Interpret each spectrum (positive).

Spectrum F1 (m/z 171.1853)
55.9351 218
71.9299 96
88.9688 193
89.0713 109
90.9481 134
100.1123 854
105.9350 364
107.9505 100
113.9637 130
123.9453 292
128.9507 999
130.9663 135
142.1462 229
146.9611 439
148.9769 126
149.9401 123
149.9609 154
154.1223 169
Reads as inorganic or metal-containing ion. (p = 0.80). Observed at 19 s.

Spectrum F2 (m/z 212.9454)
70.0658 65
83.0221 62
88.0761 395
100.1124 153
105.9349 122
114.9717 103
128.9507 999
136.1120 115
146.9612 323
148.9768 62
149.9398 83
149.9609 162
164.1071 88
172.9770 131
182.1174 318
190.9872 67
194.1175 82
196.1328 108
Reads as iron adduct ion (FeC4H6O5Na+). (p = 0.90). Observed at 19 s.

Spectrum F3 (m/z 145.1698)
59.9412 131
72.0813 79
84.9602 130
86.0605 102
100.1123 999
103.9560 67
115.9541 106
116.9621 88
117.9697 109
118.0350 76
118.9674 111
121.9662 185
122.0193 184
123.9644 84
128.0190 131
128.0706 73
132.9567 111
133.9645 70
Ion C8H21N2+, likely [M+H]+ of C8H20N2; structure open. Much of the strong signal is not assigned to this ion. Observed at 19 s.

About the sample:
Acquired on: Q Exactive
Run type: pooled QC
Data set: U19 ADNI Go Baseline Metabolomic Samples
Tags: plasma
